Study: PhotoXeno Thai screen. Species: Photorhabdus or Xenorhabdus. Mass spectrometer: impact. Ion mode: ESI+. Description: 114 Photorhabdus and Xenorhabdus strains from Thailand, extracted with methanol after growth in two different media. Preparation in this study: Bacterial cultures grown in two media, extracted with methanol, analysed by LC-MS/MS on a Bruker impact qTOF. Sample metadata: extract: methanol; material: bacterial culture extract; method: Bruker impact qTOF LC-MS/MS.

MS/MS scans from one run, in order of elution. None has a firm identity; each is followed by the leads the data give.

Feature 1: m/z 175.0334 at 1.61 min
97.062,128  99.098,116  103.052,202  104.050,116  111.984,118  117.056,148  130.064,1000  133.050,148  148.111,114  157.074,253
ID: Not annotated.

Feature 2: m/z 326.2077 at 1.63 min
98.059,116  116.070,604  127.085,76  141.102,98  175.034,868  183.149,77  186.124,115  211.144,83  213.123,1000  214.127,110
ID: [M+H]+ of C16H27N3O4; a weak lead is Ile-Pro-Pro, CCC(C)C(N)C(=O)N1CCCC1C(=O)N1CCCC1C(=O)O or something close to it. Likely class: Polypeptides. Confidence 0.52.
Fragment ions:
213.123 C10H17N2O3+
211.144 C11H19N2O2+
186.124 C8H16N3O2+
183.149 C10H19N2O+
141.102 C7H13N2O+
127.085 C6H11N2O+
116.070 C5H10NO2+
98.059 C5H8NO+
Structure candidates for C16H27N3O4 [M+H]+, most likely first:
Ile-Pro-Pro, CCC(C)C(N)C(=O)N1CCCC1C(=O)N1CCCC1C(=O)O (38%)
Leu-Pro-Pro, CC(C)CC(N)C(=O)N1CCCC1C(=O)N1CCCC1C(=O)O (30%)
other (32%)

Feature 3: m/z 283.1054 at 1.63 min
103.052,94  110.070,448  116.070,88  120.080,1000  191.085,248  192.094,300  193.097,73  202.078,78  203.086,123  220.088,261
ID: Likely cyclo(tyrosyl-prolyl), O=C1NC(Cc2ccc(O)cc2)C(=O)N2CCCC12 or a close isomer (C14H16N2O3, [M+Na]+). Likely class: Carboxylic acids and derivatives. This ion alone may not settle the call. Confidence 0.78.
Fragment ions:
120.080 C8H10N+
116.070 C5H10NO2+

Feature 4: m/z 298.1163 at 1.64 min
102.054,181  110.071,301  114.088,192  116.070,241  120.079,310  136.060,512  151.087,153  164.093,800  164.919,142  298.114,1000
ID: Tentative composition C11H16N5O5+. A better scan would help confirm this. Confidence 0.79.
Fragment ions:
298.114 precursor
164.093 C7H10N5+
151.087 C8H11N2O+
120.079 C8H10N+
116.070 C5H10NO2+
110.071 C5H8N3+
102.054 C4H8NO2+

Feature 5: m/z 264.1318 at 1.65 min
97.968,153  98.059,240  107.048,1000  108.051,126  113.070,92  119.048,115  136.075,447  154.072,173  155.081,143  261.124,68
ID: Candidate ion formulas, none certain: C13H18N3O3+ 0.49.

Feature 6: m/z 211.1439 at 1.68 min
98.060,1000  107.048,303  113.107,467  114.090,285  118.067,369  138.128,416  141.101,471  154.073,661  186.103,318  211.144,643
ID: Ion C11H19N2O2+, likely [M+H]+ of C11H18N2O2; structure open. A better scan would help confirm this. Confidence 0.82.
Fragment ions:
211.144 precursor
141.101 C7H13N2O+ loss of C4H6O
138.128 C9H16N+ loss of C2H3NO2
114.090 C6H12NO+ loss of C5H7NO
113.107 C6H13N2+ loss of C5H6O2
107.048 C7H7O+
98.060 C5H8NO+

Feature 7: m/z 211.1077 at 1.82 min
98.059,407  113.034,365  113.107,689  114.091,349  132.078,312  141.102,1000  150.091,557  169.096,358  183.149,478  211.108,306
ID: Tentative composition C10H15N2O3+. A better scan would help confirm this. Confidence 0.67.
Fragment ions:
211.108 precursor
169.096 C8H13N2O2+ loss of C2H2O
150.091 C9H12NO+ loss of CH3NO2
141.102 C7H13N2O+ loss of C3H2O2
132.078 C9H10N+ loss of CH5NO3
114.091 C6H12NO+ loss of C4H3NO2
113.107 C6H13N2+ loss of C4H2O3
113.034 C4H5N2O2+ loss of C6H10O
98.059 C5H8NO+

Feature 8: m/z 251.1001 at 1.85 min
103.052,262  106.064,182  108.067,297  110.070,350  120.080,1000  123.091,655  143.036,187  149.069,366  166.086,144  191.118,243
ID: Candidate ion formulas, none certain: C12H15N2O4+ 0.60. The first would be C12H14N2O4 as [M+H]+. Assuming C12H15N2O4+: fragments: 166.086 C9H12NO2+, 149.069 C8H9N2O+, 123.091 C7H11N2+, 120.080 C8H10N+, 106.064 C7H8N+, 103.052 C8H7+.

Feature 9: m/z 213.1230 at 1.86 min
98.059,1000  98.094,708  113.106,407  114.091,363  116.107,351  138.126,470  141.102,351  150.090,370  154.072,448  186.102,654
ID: By mass alone: 113.106 C6H13N2+, 98.094 C6H12N+.

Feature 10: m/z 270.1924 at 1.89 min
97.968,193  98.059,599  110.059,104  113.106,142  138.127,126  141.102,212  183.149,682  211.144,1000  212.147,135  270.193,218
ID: [M+H]+ of C12H23N5O2; a weak lead is cyclo(L-Leu-Arg), CC(C)CC1NC(=O)C(CCCNC(=N)N)NC1=O or something close to it. Likely class: Carboxylic acids and derivatives. A better scan would help confirm this. Confidence 0.53.
Fragment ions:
270.193 precursor
211.144 C11H19N2O2+ loss of CH5N3
183.149 C10H19N2O+ loss of C2H5N3O
141.102 C7H13N2O+
138.127 C9H16N+
113.106 C6H13N2+
110.059 C6H8NO+
98.059 C5H8NO+
Structure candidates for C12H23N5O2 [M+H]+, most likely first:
cyclo(L-Leu-Arg), CC(C)CC1NC(=O)C(CCCNC(=N)N)NC1=O (53%)
CCC(C)C1NC(=O)C(CCCNC(=N)N)NC1=O (in silico) (4%)
other (43%)

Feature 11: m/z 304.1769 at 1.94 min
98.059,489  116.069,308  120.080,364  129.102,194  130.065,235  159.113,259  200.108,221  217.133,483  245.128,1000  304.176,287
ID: Likely N=C(N)NCCCC1NC(=O)C(Cc2ccccc2)NC1=O or a close isomer (C15H21N5O2, [M+H]+). Confidence 0.74.
Fragment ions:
304.176 precursor
245.128 C14H17N2O2+ loss of CH5N3
217.133 C13H17N2O+ loss of C2H5N3O
200.108 C13H14NO+
159.113 C7H15N2O2+
130.065 C9H8N+
120.080 C8H10N+
116.069 C5H10NO2+
98.059 C5H8NO+
Structure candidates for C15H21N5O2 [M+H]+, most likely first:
N=C(N)NCCCC1NC(=O)C(Cc2ccccc2)NC1=O (74%)
other (26%)

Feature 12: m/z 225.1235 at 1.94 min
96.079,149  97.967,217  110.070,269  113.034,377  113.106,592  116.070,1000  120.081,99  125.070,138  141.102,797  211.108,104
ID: Tentative composition C11H17N2O3+. A better scan would help confirm this. Confidence 0.76.
Fragment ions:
211.108 C10H15N2O3+ loss of CH2
141.102 C7H13N2O+ loss of C4H4O2
125.070 C6H9N2O+
120.081 C8H10N+
116.070 C5H10NO2+
113.106 C6H13N2+
113.034 C4H5N2O2+
96.079 C6H10N+

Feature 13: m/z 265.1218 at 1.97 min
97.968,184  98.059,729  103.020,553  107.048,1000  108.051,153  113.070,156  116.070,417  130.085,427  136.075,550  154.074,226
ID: Ion C10H21N2O4S+, likely [M+H]+ of C10H20N2O4S; structure open. Likely class: Carboxylic acids and derivatives. Confidence 0.86.
Fragment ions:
136.075 C8H10NO+
130.085 C6H12NO2+
116.070 C5H10NO2+
113.070 C5H9N2O+
107.048 C7H7O+
103.020 C4H7OS+
98.059 C5H8NO+
97.968 C3NOS+

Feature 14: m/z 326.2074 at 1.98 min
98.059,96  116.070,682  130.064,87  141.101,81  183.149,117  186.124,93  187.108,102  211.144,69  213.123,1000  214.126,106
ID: [M+H]+ of C16H27N3O4; a weak lead is Ile-Pro-Pro, CCC(C)C(N)C(=O)N1CCCC1C(=O)N1CCCC1C(=O)O or something close to it. Likely class: Polypeptides. Confidence 0.52.
Fragment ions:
213.123 C10H17N2O3+
211.144 C11H19N2O2+
187.108 C8H15N2O3+
186.124 C8H16N3O2+
183.149 C10H19N2O+
141.101 C7H13N2O+
130.064 C9H8N+
116.070 C5H10NO2+
98.059 C5H8NO+
Structure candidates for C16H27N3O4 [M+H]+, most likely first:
Ile-Pro-Pro, CCC(C)C(N)C(=O)N1CCCC1C(=O)N1CCCC1C(=O)O (38%)
Leu-Pro-Pro, CC(C)CC(N)C(=O)N1CCCC1C(=O)N1CCCC1C(=O)O (30%)
other (32%)

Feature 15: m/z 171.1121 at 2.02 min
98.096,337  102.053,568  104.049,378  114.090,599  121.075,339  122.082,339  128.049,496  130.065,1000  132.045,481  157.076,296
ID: Ion C8H15N2O2+, likely [M+H]+ of C8H14N2O2; structure open. A better scan would help confirm this. Confidence 0.77.
Fragment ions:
121.075 C7H9N2+ loss of CH6O2
114.090 C6H12NO+ loss of C2H3NO
104.049 C7H6N+ loss of CH9NO2
102.053 C4H8NO2+ loss of C4H7N
98.096 C6H12N+ loss of C2H3NO2

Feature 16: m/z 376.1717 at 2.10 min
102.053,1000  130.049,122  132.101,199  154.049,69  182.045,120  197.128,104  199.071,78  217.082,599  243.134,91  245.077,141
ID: Ion C15H26N3O8+, likely [M+H]+ of C15H25N3O8; structure open. Likely class: Polypeptides. Confidence 0.97.
Fragment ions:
243.134 C11H19N2O4+
199.071 C8H11N2O4+
197.128 C10H17N2O2+
182.045 C8H8NO4+
154.049 C7H8NO3+
132.101 C6H14NO2+
130.049 C5H8NO3+
102.053 C4H8NO2+
Structure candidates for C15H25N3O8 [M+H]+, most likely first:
Asp-Glu-Ile, CCC(C)C(NC(=O)C(CCC(=O)O)NC(=O)C(N)CC(=O)O)C(=O)O (7%)
Asp-Glu-Leu, CC(C)CC(NC(=O)C(CCC(=O)O)NC(=O)C(N)CC(=O)O)C(=O)O (6%)
other (87%)

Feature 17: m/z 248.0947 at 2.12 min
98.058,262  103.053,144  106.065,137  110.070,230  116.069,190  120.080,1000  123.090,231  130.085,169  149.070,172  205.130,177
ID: By mass alone: 116.069 C5H10NO2+.

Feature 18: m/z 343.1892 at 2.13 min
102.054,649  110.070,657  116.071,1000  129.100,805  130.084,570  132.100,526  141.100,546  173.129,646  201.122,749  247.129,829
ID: By mass alone: 116.071 C5H10NO2+, 102.054 C4H8NO2+.

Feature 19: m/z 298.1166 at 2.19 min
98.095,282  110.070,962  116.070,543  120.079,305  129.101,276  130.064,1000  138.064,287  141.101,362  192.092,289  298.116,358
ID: Candidate ion formulas, none certain: C16H16N3O3+ 0.65. The first would be C16H15N3O3 as [M+H]+. Assuming C16H16N3O3+: assigned ions: 138.064 C6H8N3O+, 130.064 C9H8N+, 120.079 C8H10N+, 116.070 C5H10NO2+, 110.070 C5H8N3+.

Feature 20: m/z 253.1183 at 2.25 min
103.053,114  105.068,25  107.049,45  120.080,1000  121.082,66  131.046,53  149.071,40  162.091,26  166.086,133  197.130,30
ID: [M+H]+ of C12H16N2O4; a weak lead is Ser-phe, NC(CO)C(=O)NC(Cc1ccccc1)C(=O)O or something close to it. Likely class: Carboxylic acids and derivatives. Confidence 0.65.
Fragment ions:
166.086 C9H12NO2+ loss of C3H5NO2
149.071 C8H9N2O+
131.046 C9H7O+
120.080 C8H10N+
107.049 C7H7O+
103.053 C8H7+
Structure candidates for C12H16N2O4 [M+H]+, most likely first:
Ser-phe, NC(CO)C(=O)NC(Cc1ccccc1)C(=O)O (65%)
other (35%)

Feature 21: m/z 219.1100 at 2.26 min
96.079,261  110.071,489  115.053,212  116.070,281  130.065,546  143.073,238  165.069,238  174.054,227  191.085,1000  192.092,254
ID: Tentative composition C12H15N2O2+. A better scan would help confirm this. Confidence 0.70.
Fragment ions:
174.054 C10H8NO2+ loss of C2H7N
130.065 C9H8N+ loss of C3H7NO2
116.070 C5H10NO2+
115.053 C9H7+
96.079 C6H10N+

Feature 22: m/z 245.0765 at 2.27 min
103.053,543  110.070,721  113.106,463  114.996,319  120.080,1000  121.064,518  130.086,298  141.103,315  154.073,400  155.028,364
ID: By mass alone: 141.103 C7H13N2O+, 113.106 C6H13N2+. Candidate ion formulas, none certain: C9H13N2O6+ 0.12.

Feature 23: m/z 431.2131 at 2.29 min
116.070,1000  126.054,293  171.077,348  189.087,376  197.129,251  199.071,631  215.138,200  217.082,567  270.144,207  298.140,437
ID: Ion C18H31N4O8+, likely [M+H]+ of C18H30N4O8; structure open. Confidence 0.84.
Fragment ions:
298.140 C13H20N3O5+
215.138 C10H19N2O3+
199.071 C8H11N2O4+
197.129 C10H17N2O2+
189.087 C7H13N2O4+
171.077 C7H11N2O3+
126.054 C6H8NO2+
116.070 C5H10NO2+

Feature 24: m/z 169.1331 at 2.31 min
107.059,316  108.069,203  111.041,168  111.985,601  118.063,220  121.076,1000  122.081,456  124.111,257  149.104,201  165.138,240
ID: Ion C9H17N2O+, likely [M+H]+ of C9H16N2O; structure open. A better scan would help confirm this. Confidence 0.70.
Fragment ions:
124.111 C8H14N+ loss of CH3NO
121.076 C7H9N2+ loss of C2H8O
107.059 C6H7N2+ loss of C3H10O

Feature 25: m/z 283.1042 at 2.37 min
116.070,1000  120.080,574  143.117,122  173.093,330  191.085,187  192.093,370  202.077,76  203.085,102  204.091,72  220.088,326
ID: Reads as calcium adduct ion (CaC13H23O2S+). Confidence 0.59.

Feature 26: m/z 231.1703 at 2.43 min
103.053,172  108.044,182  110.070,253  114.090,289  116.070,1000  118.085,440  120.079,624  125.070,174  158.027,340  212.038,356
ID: By mass alone: 118.085 C5H12NO2+, 116.070 C5H10NO2+.

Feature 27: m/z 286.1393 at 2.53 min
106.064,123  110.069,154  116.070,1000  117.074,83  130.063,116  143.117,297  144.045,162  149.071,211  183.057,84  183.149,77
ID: By mass alone: 116.070 C5H10NO2+.

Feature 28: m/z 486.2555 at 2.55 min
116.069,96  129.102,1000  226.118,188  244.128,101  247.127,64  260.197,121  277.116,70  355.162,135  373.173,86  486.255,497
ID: Tentative composition C21H36N5O8+. A better scan would help confirm this. Confidence 0.75.
Fragment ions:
486.255 precursor
277.116 C14H17N2O4+
247.127 C10H19N2O5+
244.128 C10H18N3O4+
226.118 C10H16N3O3+
116.069 C5H10NO2+

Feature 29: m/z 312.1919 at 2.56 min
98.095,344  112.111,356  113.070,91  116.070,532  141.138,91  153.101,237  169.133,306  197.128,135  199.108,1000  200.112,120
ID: By mass alone: 141.138 C8H17N2+, 116.070 C5H10NO2+, 112.111 C7H14N+, 98.095 C6H12N+.

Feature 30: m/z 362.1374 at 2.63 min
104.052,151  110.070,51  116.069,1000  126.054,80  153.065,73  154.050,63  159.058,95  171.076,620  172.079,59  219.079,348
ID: [M+H]+ of C14H23N3O6S; a weak lead is Asp-Met-Pro, CSCCC(NC(=O)C(N)CC(=O)O)C(=O)N1CCCC1C(=O)O or something close to it. Likely class: Carboxylic acids and derivatives. Confidence 0.52.
Fragment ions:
219.079 C8H15N2O3S+
171.076 C7H11N2O3+
159.058 C6H11N2OS+
154.050 C7H8NO3+
153.065 C7H9N2O2+
126.054 C6H8NO2+
116.069 C5H10NO2+
110.070 C5H8N3+
104.052 C4H10NS+
Structure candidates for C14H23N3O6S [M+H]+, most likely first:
Asp-Met-Pro, CSCCC(NC(=O)C(N)CC(=O)O)C(=O)N1CCCC1C(=O)O (41%)
Met-Asp-Pro, CSCCC(N)C(=O)NC(CC(=O)O)C(=O)N1CCCC1C(=O)O (4%)
other (55%)

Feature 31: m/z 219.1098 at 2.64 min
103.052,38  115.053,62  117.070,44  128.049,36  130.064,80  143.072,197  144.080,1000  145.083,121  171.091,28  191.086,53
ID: Tentative composition C12H15N2O2+. A better scan would help confirm this. Confidence 0.84.
Fragment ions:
144.080 C10H10N+ loss of C2H5NO2
130.064 C9H8N+ loss of C3H7NO2
117.070 C9H9+
115.053 C9H7+

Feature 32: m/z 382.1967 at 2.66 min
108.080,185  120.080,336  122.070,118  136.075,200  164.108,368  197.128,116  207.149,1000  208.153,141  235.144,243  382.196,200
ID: Candidate ion formulas, none certain: C18H28N3O6+ 0.24.

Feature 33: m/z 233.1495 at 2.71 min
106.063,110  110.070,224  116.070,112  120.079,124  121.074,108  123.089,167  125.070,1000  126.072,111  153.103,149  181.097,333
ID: By mass alone: 116.070 C5H10NO2+. Candidate ion formulas, none certain: C10H21N2O4+ 0.46.

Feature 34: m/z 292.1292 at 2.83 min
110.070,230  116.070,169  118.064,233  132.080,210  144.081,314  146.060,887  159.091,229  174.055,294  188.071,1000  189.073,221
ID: [M+H]+ of C14H17N3O4; a weak lead is NC(CO)C(=O)NC(Cc1c[nH]c2ccccc12)C(=O)O or something close to it. Likely class: Carboxylic acids and derivatives. Confidence 0.62.
Fragment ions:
188.071 C11H10NO2+
174.055 C10H8NO2+
159.091 C10H11N2+
146.060 C9H8NO+
144.081 C10H10N+
132.080 C9H10N+
118.064 C8H8N+
116.070 C5H10NO2+
110.070 C5H8N3+
Structure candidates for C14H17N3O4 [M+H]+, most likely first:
NC(CO)C(=O)NC(Cc1c[nH]c2ccccc12)C(=O)O (62%)
other (38%)
